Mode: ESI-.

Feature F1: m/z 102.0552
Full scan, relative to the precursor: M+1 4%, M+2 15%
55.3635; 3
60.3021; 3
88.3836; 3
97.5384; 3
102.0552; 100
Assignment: Ion formula probably C4H8NO2-. Possibly formed in the source. Observed at 2.8 min. CE 57.

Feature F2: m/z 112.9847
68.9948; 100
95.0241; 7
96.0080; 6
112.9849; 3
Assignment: Tentatively Trifluoroacetic acid, O=C(O)C(F)(F)F (C2HF3O2, [M-H]-). Confidence 0.60. Observed at 2.8 min. CE 57.
Possible structures for C2HF3O2 [M-H]- (probability): 60% Trifluoroacetic acid, O=C(O)C(F)(F)F | 40% something else
Peak assignments: 68.9948 CF3- (loss of CO2) | 112.9849 C2F3O2- (precursor)

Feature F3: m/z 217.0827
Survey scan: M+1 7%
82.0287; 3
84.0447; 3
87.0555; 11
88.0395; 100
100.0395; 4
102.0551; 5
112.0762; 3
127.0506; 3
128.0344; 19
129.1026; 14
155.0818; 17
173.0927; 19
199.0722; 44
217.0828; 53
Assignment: Likely Alanine glutamate, CC(N)C(=O)NC(CCC(=O)O)C(=O)O or a close isomer (C8H14N2O5, [M-H]-). Class: Carboxylic acids and derivatives. Confidence 0.76. Observed at 2.8 min. CE 57.
Possible structures for C8H14N2O5 [M-H]- (probability): 76% Alanine glutamate, CC(N)C(=O)NC(CCC(=O)O)C(=O)O | 24% something else
Peak assignments: 87.0555 C3H7N2O- | 88.0395 C3H6NO2- | 102.0551 C4H8NO2- | 128.0344 C5H6NO3- (loss of C3H7NO2) | 129.1026 C6H13N2O- (loss of C2O4) | 155.0818 C7H11N2O2- (loss of CH2O3) | 173.0927 C7H13N2O3- (loss of CO2) | 199.0722 C8H11N2O4- (loss of H2O) | 217.0828 C8H13N2O5- (precursor)

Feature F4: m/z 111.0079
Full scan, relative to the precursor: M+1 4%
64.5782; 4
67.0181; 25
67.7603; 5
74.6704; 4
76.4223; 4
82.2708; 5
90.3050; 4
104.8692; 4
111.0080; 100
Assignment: The ion is C5H3O3-. A better scan would help confirm this. Observed at 2.8 min. CE 57.

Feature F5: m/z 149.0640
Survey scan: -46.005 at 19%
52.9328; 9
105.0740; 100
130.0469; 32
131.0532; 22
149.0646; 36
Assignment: Ion formula probably C6H13O2S-. A better scan would help confirm this. Confidence 0.75. Observed at 2.8 min. CE 57.
Peak assignments: 105.0740 C5H13S- (loss of CO2) | 131.0532 C6H11OS- (loss of H2O) | 149.0646 C6H13O2S- (precursor)

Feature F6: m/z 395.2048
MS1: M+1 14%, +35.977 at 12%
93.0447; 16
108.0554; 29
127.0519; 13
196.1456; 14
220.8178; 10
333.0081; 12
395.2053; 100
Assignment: [M-H]- of C17H28N6O5; a weak lead is CCC(C)C(NC(=O)C(N)Cc1cnc[nH]1)C(=O)NC(CCC(N)=O)C(=O)O or something close to it. Class: Polypeptides. A better scan would help confirm this. Confidence 0.50. Observed at 2.8 min. CE 57.
Possible structures for C17H28N6O5 [M-H]- (probability): 6% CC(C)CC(NC(=O)C(N)Cc1cnc[nH]1)C(=O)NC(CCC(N)=O)C(=O)O | 5% CCC(C)C(NC(=O)C(N)Cc1cnc[nH]1)C(=O)NC(CCC(N)=O)C(=O)O | 89% something else
Peak assignments: 93.0447 C5H5N2- | 108.0554 C5H6N3- | 127.0519 C5H7N2O2- | 395.2053 C17H27N6O5- (precursor)

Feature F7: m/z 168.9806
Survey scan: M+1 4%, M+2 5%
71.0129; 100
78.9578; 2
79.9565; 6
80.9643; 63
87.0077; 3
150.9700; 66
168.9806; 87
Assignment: [M-H]- of C3H6O6S, probably 3-sulfolactic acid, O=C(O)C(O)CS(=O)(=O)O. Confidence 0.77. Observed at 2.8 min. CE 57.
Possible structures for C3H6O6S [M-H]- (probability): 77% 3-sulfolactic acid, O=C(O)C(O)CS(=O)(=O)O | 23% something else
Peak assignments: 71.0129 C3H3O2- (loss of H2O4S) | 80.9643 HO3S- (loss of C3H4O3) | 150.9700 C3H3O5S- (loss of H2O) | 168.9806 C3H5O6S- (precursor)

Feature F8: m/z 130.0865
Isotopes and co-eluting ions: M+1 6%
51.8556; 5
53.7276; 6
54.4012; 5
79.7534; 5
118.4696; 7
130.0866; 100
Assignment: Ion formula probably C6H12NO2-. A better scan would help confirm this. Observed at 2.9 min. CE 57.

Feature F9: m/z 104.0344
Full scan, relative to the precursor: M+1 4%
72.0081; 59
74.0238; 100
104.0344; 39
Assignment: [M-H]- of C3H7NO3, probably SERINE, NC(CO)C(=O)O. A better scan would help confirm this. Confidence 0.86. Observed at 2.9 min. CE 57.
Possible structures for C3H7NO3 [M-H]- (probability): 86% SERINE, NC(CO)C(=O)O | 14% something else
Peak assignments: 72.0081 C2H2NO2- (loss of CH4O) | 74.0238 C2H4NO2- glycinate | 104.0344 C3H6NO3- (precursor)

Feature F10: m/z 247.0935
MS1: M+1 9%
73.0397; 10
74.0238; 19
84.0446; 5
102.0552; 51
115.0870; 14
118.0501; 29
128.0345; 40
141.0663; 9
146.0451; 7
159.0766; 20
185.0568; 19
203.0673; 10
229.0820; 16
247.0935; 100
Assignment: [M-H]- of C9H16N2O6; a weak lead is Thr-Glu, CC(O)C(N)C(=O)NC(CCC(=O)O)C(=O)O or something close to it. Confidence 0.66. Observed at 2.9 min. CE 57.
Possible structures for C9H16N2O6 [M-H]- (probability): 66% Thr-Glu, CC(O)C(N)C(=O)NC(CCC(=O)O)C(=O)O | 34% something else
Peak assignments: 73.0397 C2H5N2O- | 74.0238 C2H4NO2- | 84.0446 C4H6NO- | 102.0552 C4H8NO2- | 115.0870 C5H11N2O- | 118.0501 C4H8NO3- | 128.0345 C5H6NO3- | 141.0663 C6H9N2O2- | 146.0451 C5H8NO4- | 159.0766 C6H11N2O3- (loss of C3H4O3) | 185.0568 C7H9N2O4- (loss of C2H6O2) | 203.0673 C7H11N2O5- (loss of C2H4O) | 229.0820 C9H13N2O5- (loss of H2O) | 247.0935 C9H15N2O6- (precursor)

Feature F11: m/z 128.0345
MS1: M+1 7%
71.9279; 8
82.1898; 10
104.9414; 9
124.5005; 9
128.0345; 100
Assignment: The ion is C5H6NO3-. A better scan would help confirm this. Observed at 2.9 min. CE 57.

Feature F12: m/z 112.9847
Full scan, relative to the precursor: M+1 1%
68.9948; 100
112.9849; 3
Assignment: C2F3O2-; most likely C2HF3O2 as [M-H]-. No structure assigned. A better scan would help confirm this. Confidence 0.90. Observed at 2.9 min. CE 57.
Possible structures for C2HF3O2 [M-H]- (probability): 43% Trifluoroacetic acid, O=C(O)C(F)(F)F | 4% 2,2-difluoro-2-hydroxyacetyl fluoride, O=C(F)C(O)(F)F | 53% something else
Peak assignments: 68.9948 CF3- (loss of CO2) | 112.9849 C2F3O2- (precursor)

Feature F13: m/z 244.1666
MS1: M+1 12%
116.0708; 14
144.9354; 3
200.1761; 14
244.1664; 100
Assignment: [M-H]- of C11H23N3O3; a weak lead is Lysylvaline, CC(C)C(NC(=O)C(N)CCCCN)C(=O)O or something close to it. Confidence 0.51. Observed at 2.9 min. CE 57.
Possible structures for C11H23N3O3 [M-H]- (probability): 51% Lysylvaline, CC(C)C(NC(=O)C(N)CCCCN)C(=O)O | 4% CCNCCCNC(=O)NC(C(=O)O)C(C)C | 3% Valyllysine, CC(C)C(N)C(=O)NC(CCCCN)C(=O)O | 42% something else
Peak assignments: 116.0708 C5H10NO2- | 200.1761 C10H22N3O- (loss of CO2) | 244.1664 C11H22N3O3- (precursor)

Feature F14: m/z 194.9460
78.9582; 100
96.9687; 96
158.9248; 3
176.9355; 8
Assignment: Likely inorganic or metal-containing ion. Confidence 0.80. Observed at 2.9 min. CE 57.

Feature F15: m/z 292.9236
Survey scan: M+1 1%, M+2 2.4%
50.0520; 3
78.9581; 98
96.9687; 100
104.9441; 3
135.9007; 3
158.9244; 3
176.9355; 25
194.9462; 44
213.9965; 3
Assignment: Likely inorganic or metal-containing ion. Confidence 0.80. Observed at 2.9 min. CE 57.

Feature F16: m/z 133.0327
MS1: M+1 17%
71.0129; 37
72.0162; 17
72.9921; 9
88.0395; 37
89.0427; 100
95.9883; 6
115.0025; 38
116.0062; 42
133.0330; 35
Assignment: The ion is C4H6NO4-. What was isolated is the M+1 isotope of that ion. Observed at 2.9 min. CE 57.

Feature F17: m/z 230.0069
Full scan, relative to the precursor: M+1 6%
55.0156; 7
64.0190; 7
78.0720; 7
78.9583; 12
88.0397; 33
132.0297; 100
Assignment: C4H9NO8P-; most likely C4H10NO8P as [M-H]-. No structure assigned. Class: Carboxylic acids and derivatives. Confidence 0.86. Observed at 2.9 min. CE 57.
Possible structures for C4H10NO8P [M-H]- (probability): 28% 2-amino-3,4-dihydroxy-4-phosphonooxybutanoic acid, NC(C(=O)O)C(O)C(O)OP(=O)(O)O | 8% NC(CC(O)(O)OP(=O)(O)O)C(=O)O (in silico) | 64% something else
Peak assignments: 64.0190 C4H2N- | 78.9583 O3P- | 88.0397 C3H6NO2- | 132.0297 C4H6NO4- (loss of H3PO4)

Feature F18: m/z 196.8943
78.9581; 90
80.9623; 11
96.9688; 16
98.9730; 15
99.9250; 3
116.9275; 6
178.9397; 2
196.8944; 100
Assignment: Likely inorganic or metal-containing ion. Confidence 0.80. Observed at 2.9 min. CE 57.

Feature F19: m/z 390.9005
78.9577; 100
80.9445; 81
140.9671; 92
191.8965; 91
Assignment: Likely inorganic or metal-containing ion. Confidence 0.65. Observed at 2.9 min. CE 57.

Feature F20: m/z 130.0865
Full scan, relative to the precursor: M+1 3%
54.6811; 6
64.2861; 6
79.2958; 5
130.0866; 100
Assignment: Ion formula probably C6H12NO2-. A better scan would help confirm this. Observed at 2.9 min. CE 57.

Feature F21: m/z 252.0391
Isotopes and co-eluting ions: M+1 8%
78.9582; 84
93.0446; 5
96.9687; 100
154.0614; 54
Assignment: Ion formula probably C6H11N3O6P-. Confidence 0.82. Observed at 2.9 min. CE 57.
Peak assignments: 78.9582 O3P- | 93.0446 C5H5N2- | 96.9687 H2O4P- | 154.0614 C6H8N3O2- (loss of H3PO4)

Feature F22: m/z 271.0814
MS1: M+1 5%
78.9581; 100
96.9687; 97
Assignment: Candidate ion formulas, none certain: C6H16N4O6P- (score 0.10, explains 85%). Observed at 2.9 min. CE 57.

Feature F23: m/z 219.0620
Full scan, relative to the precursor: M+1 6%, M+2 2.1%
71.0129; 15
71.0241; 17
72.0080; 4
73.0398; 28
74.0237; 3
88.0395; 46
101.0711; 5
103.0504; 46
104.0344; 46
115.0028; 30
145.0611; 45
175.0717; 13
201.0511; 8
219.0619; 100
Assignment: [M-H]- of C7H12N2O6; a weak lead is H-ser-asp-oh, NC(CO)C(=O)NC(CC(=O)O)C(=O)O or something close to it. Confidence 0.63. Observed at 2.9 min. CE 57.
Possible structures for C7H12N2O6 [M-H]- (probability): 63% H-ser-asp-oh, NC(CO)C(=O)NC(CC(=O)O)C(=O)O | 37% something else
Peak assignments: 71.0129 C3H3O2- | 71.0241 C2H3N2O- | 72.0080 C2H2NO2- | 73.0398 C2H5N2O- | 74.0237 C2H4NO2- | 88.0395 C3H6NO2- | 101.0711 C4H9N2O- | 103.0504 C3H7N2O2- | 104.0344 C3H6NO3- | 115.0028 C4H3O4- | 145.0611 C5H9N2O3- (loss of C2H2O3) | 175.0717 C6H11N2O4- (loss of CO2) | 201.0511 C7H9N2O5- (loss of H2O) | 219.0619 C7H11N2O6- (precursor)

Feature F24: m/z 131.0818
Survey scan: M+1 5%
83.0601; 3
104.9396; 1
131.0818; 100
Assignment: C5H11N2O2-; most likely C5H12N2O2 as [M-H]-. No structure assigned. A better scan would help confirm this. Confidence 0.73. Observed at 2.9 min. CE 57.
Possible structures for C5H12N2O2 [M-H]- (probability): 29% Ornithine, NCCCC(N)C(=O)O | 71% something else
Peak assignments: 83.0601 C4H7N2- (loss of CH4O2) | 131.0818 C5H11N2O2- (precursor)

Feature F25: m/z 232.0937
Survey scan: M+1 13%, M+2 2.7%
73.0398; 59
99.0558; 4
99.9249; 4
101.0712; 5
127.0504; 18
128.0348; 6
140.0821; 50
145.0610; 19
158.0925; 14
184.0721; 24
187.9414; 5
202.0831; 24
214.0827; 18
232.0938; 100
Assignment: [M-H]- of C8H15N3O5; a weak lead is Ser-Gln, NC(=O)CCC(NC(=O)C(N)CO)C(=O)O or something close to it. Confidence 0.70. Observed at 2.9 min. CE 57.
Possible structures for C8H15N3O5 [M-H]- (probability): 70% Ser-Gln, NC(=O)CCC(NC(=O)C(N)CO)C(=O)O | 30% something else
Peak assignments: 73.0398 C2H5N2O- | 99.0558 C4H7N2O- | 101.0712 C4H9N2O- | 127.0504 C5H7N2O2- | 128.0348 C5H6NO3- | 140.0821 C6H10N3O- (loss of C2H4O4) | 145.0610 C5H9N2O3- (loss of C3H5NO2) | 158.0925 C6H12N3O2- (loss of C2H2O3) | 184.0721 C7H10N3O3- (loss of CH4O2) | 202.0831 C7H12N3O4- (loss of CH2O) | 214.0827 C8H12N3O4- (loss of H2O) | 232.0938 C8H14N3O5- (precursor)

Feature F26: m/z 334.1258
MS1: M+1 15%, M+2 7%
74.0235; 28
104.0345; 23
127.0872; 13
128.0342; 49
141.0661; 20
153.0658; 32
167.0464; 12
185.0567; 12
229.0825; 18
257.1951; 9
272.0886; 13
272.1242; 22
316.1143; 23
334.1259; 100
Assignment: [M-H]- of C12H21N3O8; a weak lead is Thr-Glu-Ser, CC(O)C(N)C(=O)NC(CCC(=O)O)C(=O)NC(CO)C(=O)O or something close to it. Class: Polypeptides. Confidence 0.57. Observed at 3.0 min. CE 57.
Possible structures for C12H21N3O8 [M-H]- (probability): 57% Thr-Glu-Ser, CC(O)C(N)C(=O)NC(CCC(=O)O)C(=O)NC(CO)C(=O)O | 43% something else
Peak assignments: 74.0235 C2H4NO2- | 104.0345 C3H6NO3- | 127.0872 C6H11N2O- | 128.0342 C5H6NO3- | 141.0661 C6H9N2O2- | 153.0658 C7H9N2O2- | 167.0464 C7H7N2O3- | 185.0567 C7H9N2O4- | 229.0825 C9H13N2O5- | 272.0886 C10H14N3O6- (loss of C2H6O2) | 272.1242 C11H18N3O5- (loss of CH2O3) | 316.1143 C12H18N3O7- (loss of H2O) | 334.1259 C12H20N3O8- (precursor)

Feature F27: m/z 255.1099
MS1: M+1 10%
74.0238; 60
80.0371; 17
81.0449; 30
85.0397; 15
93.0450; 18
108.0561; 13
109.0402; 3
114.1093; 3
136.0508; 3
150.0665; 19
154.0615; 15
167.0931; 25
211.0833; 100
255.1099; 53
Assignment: Likely Histidylthreonine, CC(O)C(NC(=O)C(N)Cc1c[nH]cn1)C(=O)O or a close isomer (C10H16N4O4, [M-H]-). Confidence 0.71. Observed at 3.0 min. CE 57.
Possible structures for C10H16N4O4 [M-H]- (probability): 71% Histidylthreonine, CC(O)C(NC(=O)C(N)Cc1c[nH]cn1)C(=O)O | 29% something else
Peak assignments: 74.0238 C2H4NO2- | 81.0449 C4H5N2- | 85.0397 C3H5N2O- | 93.0450 C5H5N2- | 108.0561 C5H6N3- | 150.0665 C7H8N3O- | 154.0615 C6H8N3O2- | 167.0931 C7H11N4O- (loss of C3H4O3) | 211.0833 C8H11N4O3- (loss of C2H4O) | 255.1099 C10H15N4O4- (precursor)

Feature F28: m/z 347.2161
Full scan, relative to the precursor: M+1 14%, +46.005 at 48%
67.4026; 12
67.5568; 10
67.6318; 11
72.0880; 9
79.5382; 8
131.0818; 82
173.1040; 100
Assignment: The ion is C12H27N8O4-. Another ion of the same compound would help confirm this. Confidence 0.98. Observed at 3.0 min. CE 57.
Peak assignments: 131.0818 C5H11N2O2- | 173.1040 C6H13N4O2-

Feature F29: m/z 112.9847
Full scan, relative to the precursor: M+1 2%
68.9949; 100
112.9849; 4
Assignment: [M-H]- of C2HF3O2, probably Trifluoroacetic acid, O=C(O)C(F)(F)F. A better scan would help confirm this. Confidence 0.76. Observed at 3.0 min. CE 57.
Possible structures for C2HF3O2 [M-H]- (probability): 76% Trifluoroacetic acid, O=C(O)C(F)(F)F | 24% something else
Peak assignments: 68.9949 CF3- (loss of CO2) | 112.9849 C2F3O2- (precursor)

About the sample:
Instrument: Thermo Q Exactive HF hybrid Orbitrap
Medium: Brain Heart Infusion
Dose: 20 µM
Treatment: Linopirdinedihydrochloride
Run type: medium control
Material: bacterial growth medium
Project: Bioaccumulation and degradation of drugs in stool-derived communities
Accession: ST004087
